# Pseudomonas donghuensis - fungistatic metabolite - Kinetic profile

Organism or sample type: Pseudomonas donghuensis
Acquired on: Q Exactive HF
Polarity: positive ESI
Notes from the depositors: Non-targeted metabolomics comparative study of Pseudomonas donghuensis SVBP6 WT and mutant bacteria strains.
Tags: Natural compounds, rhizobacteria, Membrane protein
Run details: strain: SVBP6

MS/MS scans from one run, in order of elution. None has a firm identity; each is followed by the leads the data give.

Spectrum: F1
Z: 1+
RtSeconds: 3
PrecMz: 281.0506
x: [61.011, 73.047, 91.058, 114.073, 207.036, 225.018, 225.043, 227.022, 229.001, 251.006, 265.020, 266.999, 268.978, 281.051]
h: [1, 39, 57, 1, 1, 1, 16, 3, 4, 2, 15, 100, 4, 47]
Likely siloxane background ion.

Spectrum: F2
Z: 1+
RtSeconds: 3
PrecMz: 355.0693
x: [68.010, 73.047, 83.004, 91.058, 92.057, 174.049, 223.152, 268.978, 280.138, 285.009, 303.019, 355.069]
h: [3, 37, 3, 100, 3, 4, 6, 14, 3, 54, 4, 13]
Likely siloxane background ion.

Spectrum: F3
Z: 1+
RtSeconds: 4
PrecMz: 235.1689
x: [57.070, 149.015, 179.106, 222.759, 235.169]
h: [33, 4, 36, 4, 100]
assignment: ["C4H9+", null, "C11H15O2+", null, "precursor"]
[M+H]+ of C15H22O2; a weak lead is 3,5-Ditert-butyl-4-hydroxybenzaldehyde, CC(C)(C)c1cc(C=O)cc(C(C)(C)C)c1O or something close to it.
Possible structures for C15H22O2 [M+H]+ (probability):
  3,5-Ditert-butyl-4-hydroxybenzaldehyde, CC(C)(C)c1cc(C=O)cc(C(C)(C)C)c1O: 42%
  3,5-Di-tert-butylsalicylaldehyde, CC(C)(C)c1cc(C=O)c(O)c(C(C)(C)C)c1: 8%
  other: 50%

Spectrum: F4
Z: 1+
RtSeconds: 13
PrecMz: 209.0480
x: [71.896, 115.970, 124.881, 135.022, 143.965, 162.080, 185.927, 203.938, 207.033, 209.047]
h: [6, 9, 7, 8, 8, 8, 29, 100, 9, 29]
Likely inorganic or metal-containing ion.

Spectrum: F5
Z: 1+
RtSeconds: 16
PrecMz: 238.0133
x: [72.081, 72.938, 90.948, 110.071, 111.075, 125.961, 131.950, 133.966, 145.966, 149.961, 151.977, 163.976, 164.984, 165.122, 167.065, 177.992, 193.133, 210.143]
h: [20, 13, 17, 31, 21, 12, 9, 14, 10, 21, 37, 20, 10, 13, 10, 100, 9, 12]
Likely inorganic or metal-containing ion.

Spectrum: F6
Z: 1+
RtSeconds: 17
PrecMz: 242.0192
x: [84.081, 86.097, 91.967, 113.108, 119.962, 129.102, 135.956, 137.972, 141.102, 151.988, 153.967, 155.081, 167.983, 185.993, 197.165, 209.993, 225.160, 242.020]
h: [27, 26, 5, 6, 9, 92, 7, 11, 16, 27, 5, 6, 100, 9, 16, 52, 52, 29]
Likely inorganic or metal-containing ion. This scan alone may not settle the call.

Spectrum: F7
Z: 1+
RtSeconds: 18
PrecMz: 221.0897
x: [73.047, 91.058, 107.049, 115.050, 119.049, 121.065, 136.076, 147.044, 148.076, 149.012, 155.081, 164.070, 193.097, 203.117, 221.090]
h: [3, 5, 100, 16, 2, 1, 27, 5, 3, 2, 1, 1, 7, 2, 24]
Fragments with one fitting formula: 136.076 C8H10NO+, 115.050 C4H7N2O2+, 107.049 C7H7O+. Possible markers: 136.076 (tyrosine immonium).

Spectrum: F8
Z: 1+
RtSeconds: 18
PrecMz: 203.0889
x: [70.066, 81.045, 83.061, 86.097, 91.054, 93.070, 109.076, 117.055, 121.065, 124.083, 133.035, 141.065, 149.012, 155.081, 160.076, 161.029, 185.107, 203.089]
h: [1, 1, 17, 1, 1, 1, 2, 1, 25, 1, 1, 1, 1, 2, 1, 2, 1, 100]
Fragments with one fitting formula: 155.081 C7H11N2O2+, 109.076 C6H9N2+, 83.061 C4H7N2+.

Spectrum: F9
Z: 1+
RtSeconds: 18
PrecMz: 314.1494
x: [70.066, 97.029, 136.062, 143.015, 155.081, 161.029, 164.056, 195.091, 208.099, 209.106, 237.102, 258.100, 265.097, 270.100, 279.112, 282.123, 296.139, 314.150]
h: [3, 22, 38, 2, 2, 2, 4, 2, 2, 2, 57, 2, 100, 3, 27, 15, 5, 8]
Losses from the precursor: CH4O to 282.123, H2O + NH3 to 279.112. Fragments with one fitting formula: 136.062 C5H6N5+, 97.029 C5H5O2+. Possible markers: 136.062 (protonated adenine).

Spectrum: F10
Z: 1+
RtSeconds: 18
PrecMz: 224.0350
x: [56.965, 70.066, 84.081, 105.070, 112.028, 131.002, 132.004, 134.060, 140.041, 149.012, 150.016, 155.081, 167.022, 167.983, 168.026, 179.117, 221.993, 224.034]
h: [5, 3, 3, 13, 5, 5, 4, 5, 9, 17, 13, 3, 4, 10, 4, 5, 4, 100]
No annotation.

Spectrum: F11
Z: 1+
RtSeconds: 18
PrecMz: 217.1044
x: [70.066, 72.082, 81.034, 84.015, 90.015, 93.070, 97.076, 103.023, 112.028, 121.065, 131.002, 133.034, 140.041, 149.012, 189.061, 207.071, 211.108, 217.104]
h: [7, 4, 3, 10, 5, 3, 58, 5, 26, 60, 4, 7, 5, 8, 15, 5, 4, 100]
Fragments with one fitting formula: 97.076 C5H9N2+, 93.070 C7H9+.

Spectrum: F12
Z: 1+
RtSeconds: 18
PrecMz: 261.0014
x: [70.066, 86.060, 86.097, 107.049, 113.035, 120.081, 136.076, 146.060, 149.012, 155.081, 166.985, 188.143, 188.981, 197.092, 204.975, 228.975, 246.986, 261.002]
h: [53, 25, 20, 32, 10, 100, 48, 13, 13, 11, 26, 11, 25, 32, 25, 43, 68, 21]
Losses from the precursor: CH4O to 228.975. Fragments with one fitting formula: 113.035 C4H5N2O2+.

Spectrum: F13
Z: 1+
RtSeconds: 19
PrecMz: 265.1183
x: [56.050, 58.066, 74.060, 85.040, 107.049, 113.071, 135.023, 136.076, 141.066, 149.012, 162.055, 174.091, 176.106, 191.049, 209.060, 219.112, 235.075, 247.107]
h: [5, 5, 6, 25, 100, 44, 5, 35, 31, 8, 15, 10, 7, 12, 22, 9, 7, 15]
assignment: ["C3H6N+", "C3H8N+", "C3H8NO+", "C3H5N2O+", "C7H7O+", "C5H9N2O+", null, "C8H10NO+", "C6H9N2O2+", null, "C9H8NO2+", "C11H12NO+", "C11H14NO+", null, null, "C12H15N2O2+", null, "C13H15N2O3+"]
[M+H]+ of C13H16N2O4; a weak lead is CC(O)C1NC(=O)C(Cc2ccc(O)cc2)NC1=O or something close to it.
Possible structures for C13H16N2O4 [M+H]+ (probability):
  CC(O)C1NC(=O)C(Cc2ccc(O)cc2)NC1=O: 57%
  O=C1NC(Cc2ccc(O)cc2)C(=O)NC1CCO (in silico): 4%
  other: 39%

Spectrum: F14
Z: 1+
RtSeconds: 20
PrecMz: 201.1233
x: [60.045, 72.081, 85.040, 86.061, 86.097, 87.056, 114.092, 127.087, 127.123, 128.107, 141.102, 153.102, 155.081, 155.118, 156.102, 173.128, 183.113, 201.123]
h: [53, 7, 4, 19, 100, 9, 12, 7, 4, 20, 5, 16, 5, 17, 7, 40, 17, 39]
assignment: ["C2H6NO+", "C4H10N+", "C3H5N2O+", "C4H8NO+", "C5H12N+", "C3H7N2O+", "C6H12NO+", "C6H11N2O+", "C7H15N2+", "C7H14NO+", "C7H13N2O+", "C8H13N2O+", "C7H11N2O2+", "C8H15N2O+", "C8H14NO2+", "C8H17N2O2+", "C9H15N2O2+", "precursor"]
Likely formula C9H16N2O3 ([M+H]+, ion C9H17N2O3+). Likely class: Carboxylic acids and derivatives.
Possible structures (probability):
  CC(C)CC1N=C(O)C(CO)N=C1O as [M+H]+: 30%
  Cyclo-(Ile-Ser), CCC(C)C1NC(=O)C(CO)NC1=O as [M+H]+: 14%
  Serylleucine, CC(C)CC(NC(=O)C(N)CO)C(=O)O as [M+H-H2O]+: 5%
  other: 51%

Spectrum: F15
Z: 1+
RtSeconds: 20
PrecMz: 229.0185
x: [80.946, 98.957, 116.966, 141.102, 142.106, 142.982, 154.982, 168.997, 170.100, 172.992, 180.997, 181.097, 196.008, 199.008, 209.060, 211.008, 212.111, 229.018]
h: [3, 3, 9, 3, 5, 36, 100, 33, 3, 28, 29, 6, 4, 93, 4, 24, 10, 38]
Losses from the precursor: H2O to 211.008, CH2O to 199.008, C2H4O2 to 168.997.
